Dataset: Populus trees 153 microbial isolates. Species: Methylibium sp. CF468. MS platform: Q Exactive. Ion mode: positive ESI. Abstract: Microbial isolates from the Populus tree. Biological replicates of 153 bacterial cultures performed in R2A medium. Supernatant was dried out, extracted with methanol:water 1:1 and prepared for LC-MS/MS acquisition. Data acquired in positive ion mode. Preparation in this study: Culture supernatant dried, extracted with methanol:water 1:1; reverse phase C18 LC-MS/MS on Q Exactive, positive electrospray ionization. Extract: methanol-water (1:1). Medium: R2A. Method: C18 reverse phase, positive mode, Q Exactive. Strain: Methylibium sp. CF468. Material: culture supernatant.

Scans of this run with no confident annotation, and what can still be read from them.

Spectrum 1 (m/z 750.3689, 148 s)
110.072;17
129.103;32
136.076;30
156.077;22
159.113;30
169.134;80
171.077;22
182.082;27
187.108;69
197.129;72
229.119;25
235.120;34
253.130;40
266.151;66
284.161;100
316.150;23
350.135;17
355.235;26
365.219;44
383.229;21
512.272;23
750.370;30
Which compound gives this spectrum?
Fragments with one fitting formula: 171.077 C7H11N2O3+, 169.134 C9H17N2O+, 159.113 C7H15N2O2+, 156.077 C6H10N3O2+, 136.076 C8H10NO+, 110.072 C5H8N3+. Commonly read as 136.076 (tyrosine immonium), 110.072 (histidine immonium), though other structures fit. No confident formula. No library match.

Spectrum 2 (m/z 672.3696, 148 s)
129.102;60
169.098;22 [C8H13N2O2+]
211.145;37 [C11H19N2O2+]
214.119;28 [C9H16N3O3+]
228.135;27 [C10H18N3O3+]
243.146;30 [C10H19N4O3+]
268.166;47 [C13H22N3O3+]
271.140;80 [C11H19N4O4+]
325.187;42
328.163;25
339.204;22
342.215;100
370.210;28 [C16H28N5O5+]
399.236;27 [C17H31N6O5+]
413.252;38 [C18H33N6O5+]
423.237;25
441.247;23 [C19H33N6O6+]
456.257;23
466.242;32 [C20H32N7O6+]
480.258;22
569.343;25
579.326;70 [C26H43N8O7+ (C2H7NO3 lost)]
Annotation?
Best ion formula, uncertain: C28H50N9O10+.

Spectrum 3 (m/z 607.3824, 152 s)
110.072;3
116.071;7 [C5H10NO2+]
120.081;3
129.102;3
169.134;13 [C9H17N2O+]
171.150;2
197.129;34 [C10H17N2O2+]
213.124;100 [C10H17N2O3+]
214.128;5
296.198;83 [C15H26N3O3+]
297.201;6
312.192;4
367.271;20 [C19H35N4O3+]
368.275;2
393.250;3
395.266;25 [C20H35N4O4+]
396.270;3
492.318;2
Best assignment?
Tentatively CC(C)C(NC(=O)C1CCCN1)C(=O)NC(C(=O)NC(C(=O)N1CCCC1C(=O)N1CCCC1C(=O)O)C(C)C)C(C)C or a related isomer (C30H50N6O7, [M+H]+). Class: Polypeptides.
Possible structures for C30H50N6O7 [M+H]+ (probability): CC(C)C(NC(=O)C1CCCN1)C(=O)NC(C(=O)NC(C(=O)N1CCCC1C(=O)N1CCCC1C(=O)O)C(C)C)C(C)C: 65%; CC(C)C(N)C(=O)N1CCCC1C(=O)NC(C(=O)NC(C(=O)N1CCCC1C(=O)N1CCCC1C(=O)O)C(C)C)C(C)C (in silico): 4%; none of these: 31%

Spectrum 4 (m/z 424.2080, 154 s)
110.072;5 [C5H8N3+]
116.071;12 [C5H10NO2+]
120.081;8
129.103;11
132.102;8 [C6H14NO2+]
136.076;94 [C8H10NO+]
137.079;5
169.134;14 [C9H17N2O+]
183.150;13 [C10H19N2O+]
197.129;43 [C10H17N2O2+]
202.087;18 [C12H12NO2+]
211.145;19 [C11H19N2O2+]
213.124;71 [C10H17N2O3+]
214.127;13
215.139;5 [C10H19N2O3+]
229.155;9 [C11H21N2O3+]
243.135;27 [C11H19N2O4+]
247.108;6 [C13H15N2O3+]
265.119;100 [C13H17N2O4+]
266.122;11
293.114;32 [C14H17N2O5+]
310.213;16 [C16H28N3O3+]
Annotation?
Tentatively Tyr-Leu-Glu, CC(C)CC(NC(=O)C(N)Cc1ccc(O)cc1)C(=O)NC(CCC(=O)O)C(=O)O or a related isomer (C20H29N3O7, [M+H]+).

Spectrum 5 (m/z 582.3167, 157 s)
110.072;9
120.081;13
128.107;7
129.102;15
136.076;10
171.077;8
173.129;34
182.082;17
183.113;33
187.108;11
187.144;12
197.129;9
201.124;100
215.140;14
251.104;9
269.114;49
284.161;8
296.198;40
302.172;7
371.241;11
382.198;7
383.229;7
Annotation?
Fragments with one fitting formula: 173.129 C8H17N2O2+, 171.077 C7H11N2O3+, 136.076 C8H10NO+, 128.107 C7H14NO+, 110.072 C5H8N3+. No confident formula. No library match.

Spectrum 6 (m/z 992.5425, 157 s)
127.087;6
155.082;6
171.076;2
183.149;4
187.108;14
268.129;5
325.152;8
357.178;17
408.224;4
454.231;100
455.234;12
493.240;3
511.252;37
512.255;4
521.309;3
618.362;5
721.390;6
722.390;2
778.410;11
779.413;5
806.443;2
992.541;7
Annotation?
Fragments with one fitting formula: 155.082 C7H11N2O2+, 127.087 C6H11N2O+. No confident formula. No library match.

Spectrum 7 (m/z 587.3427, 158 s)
120.081;16
129.102;26
136.076;59 [C8H10NO+]
143.082;15 [C6H11N2O2+]
169.134;15 [C9H17N2O+]
171.077;18 [C7H11N2O3+]
185.129;20 [C9H17N2O2+]
197.129;42 [C10H17N2O2+]
203.139;20 [C9H19N2O3+]
211.145;39 [C11H19N2O2+]
215.140;27 [C10H19N2O3+]
243.135;84
249.160;29 [C14H21N2O2+]
256.166;69 [C12H22N3O3+]
284.161;23 [C13H22N3O4+]
293.114;26
300.156;15 [C13H22N3O5+]
314.172;34 [C14H24N3O5+]
357.214;30 [C16H29N4O5+]
367.199;15 [C17H27N4O5+]
385.209;100 [C17H29N4O6+]
417.199;25 [C17H29N4O8+]
Best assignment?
Tentatively desmethylenylnocardamine, O=C1CCC(=O)N(O)CCCCCNC(=O)CCC(=O)N(O)CCCCNC(=O)CCC(=O)N(O)CCCCCN1 or a related isomer (C26H46N6O9, [M+H]+). A better scan would help confirm this.
Possible structures for C26H46N6O9 [M+H]+ (probability): desmethylenylnocardamine, O=C1CCC(=O)N(O)CCCCCNC(=O)CCC(=O)N(O)CCCCNC(=O)CCC(=O)N(O)CCCCCN1: 45%; none of these: 55%

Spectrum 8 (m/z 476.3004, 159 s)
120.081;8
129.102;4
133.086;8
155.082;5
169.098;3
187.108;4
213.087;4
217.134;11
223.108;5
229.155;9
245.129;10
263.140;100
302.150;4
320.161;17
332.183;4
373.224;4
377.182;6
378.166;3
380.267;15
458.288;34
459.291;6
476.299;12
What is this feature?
Fragments with one fitting formula: 133.086 C6H13O3+. No confident formula. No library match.

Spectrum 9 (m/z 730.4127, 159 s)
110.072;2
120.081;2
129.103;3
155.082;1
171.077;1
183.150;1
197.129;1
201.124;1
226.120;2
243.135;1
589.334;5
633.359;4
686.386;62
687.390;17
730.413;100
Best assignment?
Likely CC(C)C(NC(=O)C(NC(=O)C1CCCN1C(=O)C(N)C(C)O)C(C)C)C(=O)NC(C(=O)N1CCCC1C(=O)N1CCCC1C(=O)O)C(C)C or a close isomer (C34H57N7O9, [M+Na]+). Class: Polypeptides. Another ion of the same compound would help confirm this.

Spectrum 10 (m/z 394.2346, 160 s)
120.081;5
132.102;2
136.076;57 [C8H10NO+]
137.079;3
231.171;6 [C11H23N2O3+]
235.145;100 [C13H19N2O2+]
236.148;9
263.140;14 [C14H19N2O3+]
What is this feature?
Tentatively Tyr-Val-Ile, CCC(C)C(NC(=O)C(NC(=O)C(N)Cc1ccc(O)cc1)C(C)C)C(=O)O or a related isomer (C20H31N3O5, [M+H]+).
Possible structures for C20H31N3O5 [M+H]+ (probability): Tyr-Val-Leu, CC(C)CC(NC(=O)C(NC(=O)C(N)Cc1ccc(O)cc1)C(C)C)C(=O)O: 11%; Tyr-Val-Ile, CCC(C)C(NC(=O)C(NC(=O)C(N)Cc1ccc(O)cc1)C(C)C)C(=O)O: 7%; none of these: 82%

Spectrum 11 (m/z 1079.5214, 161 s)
127.087;12 [C6H11N2O+]
155.082;8 [C7H11N2O2+]
169.134;6 [C9H17N2O+]
171.077;6 [C7H11N2O3+]
268.130;11
325.151;7
373.209;13
438.236;12
470.262;100
471.265;11
527.284;12
553.245;22
592.256;6
610.267;22
689.309;8
707.320;7
755.377;15
925.446;20
926.452;6
990.473;16 [C44H68N11O13S+ (C3H7NO2 lost)]
1022.501;9 [C45H72N11O14S+ (C2H3NO lost)]
1079.521;70 [C47H75N12O15S+ precursor]
Annotation?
Best ion formula, uncertain: C47H75N12O15S+.

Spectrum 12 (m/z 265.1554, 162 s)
101.060;5 [C5H9O2+]
120.081;43
121.084;3
123.081;2
129.102;3
160.988;4
166.087;100 [C9H12NO2+ (C5H9NO lost)]
167.090;5
169.086;2
219.149;5 [C13H19N2O+ (CH2O2 lost)]
265.156;10 [C14H21N2O3+ precursor]
What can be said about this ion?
Tentatively 2-(5-aminopentanoylamino)-3-phenylpropanoic acid, NCCCCC(=O)NC(Cc1ccccc1)C(=O)O or a related isomer (C14H20N2O3, [M+H]+). Class: Carboxylic acids and derivatives.
Possible structures for C14H20N2O3 [M+H]+ (probability): 2-(5-aminopentanoylamino)-3-phenylpropanoic acid, NCCCCC(=O)NC(Cc1ccccc1)C(=O)O: 12%; 2-(4-aminopentanoylamino)-3-phenylpropanoic acid, CC(N)CCC(=O)NC(Cc1ccccc1)C(=O)O: 11%; 2-[(4-amino-2-methylbutanoyl)amino]-3-phenylpropanoic acid, CC(CCN)C(=O)NC(Cc1ccccc1)C(=O)O: 4%; none of these: 73%

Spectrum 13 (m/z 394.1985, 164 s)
110.072;6 [C5H8N3+]
120.081;40
129.102;12
136.076;64 [C8H10NO+]
153.103;6 [C8H13N2O+]
157.134;6 [C8H17N2O+]
166.087;46 [C9H12NO2+]
183.113;32 [C9H15N2O2+]
199.181;5 [C11H23N2O+]
201.107;7
201.124;50 [C9H17N2O3+]
223.144;5 [C12H19N2O2+]
229.119;62 [C10H17N2O4+]
231.171;6 [C11H23N2O3+]
235.108;32 [C12H15N2O3+]
235.145;100 [C13H19N2O2+]
236.148;7
246.077;7 [C13H12NO4+]
263.103;12 [C13H15N2O4+]
263.139;17 [C14H19N2O3+]
281.114;99 [C13H17N2O5+]
282.117;7
Annotation?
Tentatively Leu-Asp-Phe, CC(C)CC(N)C(=O)NC(CC(=O)O)C(=O)NC(Cc1ccccc1)C(=O)O or a related isomer (C19H27N3O6, [M+H]+).

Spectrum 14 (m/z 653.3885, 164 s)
110.072;2
120.081;3
129.103;5
169.134;28 [C9H17N2O+]
185.165;6 [C10H21N2O+]
197.129;19 [C10H17N2O2+]
213.160;14 [C11H21N2O2+]
245.078;2
245.114;100
246.117;6
296.198;2
310.213;19 [C16H28N3O3+]
381.287;4 [C20H37N4O3+]
409.283;4
441.235;6 [C20H33N4O7+]
Identity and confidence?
Tentatively CC(C)CC(NC(=O)C(N)C(C)C)C(=O)N1CCCC1C(=O)NC(C(=O)N1CCCC1C(=O)NC(CCC(=O)O)C(=O)O)C(C)C or a related isomer (C31H52N6O9, [M+H]+).
Possible structures for C31H52N6O9 [M+H]+ (probability): CC(C)CC(NC(=O)C(N)C(C)C)C(=O)N1CCCC1C(=O)NC(C(=O)N1CCCC1C(=O)NC(CCC(=O)O)C(=O)O)C(C)C: 57%; none of these: 43%

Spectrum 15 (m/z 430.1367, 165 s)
110.072;2 [C5H8N3+]
110.097;2 [C7H12N+]
120.081;4
127.123;2
129.103;6
132.102;3
136.076;2 [C8H10NO+]
143.118;4
155.118;6
171.113;2
183.150;6
185.092;3 [C8H13N2O3+]
201.124;2
211.145;3
229.155;4
242.150;2
243.134;2
296.079;50 [C14H10N5O3+]
297.082;4
385.282;3
412.126;10 [C19H18N5O6+ (H2O lost)]
430.137;100 [C19H20N5O7+ precursor]
Which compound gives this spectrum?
Ion C19H20N5O7+, likely [M+H]+ of C19H19N5O7; structure open. Class: Pteridines and derivatives. A better scan would help confirm this.
Possible structures for C19H19N5O7 [M+H]+ (probability): O=c1[nH]c(=O)c2nc(-c3c[nH]c4ccccc34)c(=O)n(CC(O)C(O)C(O)CO)c2[nH]1: 45%; none of these: 55%
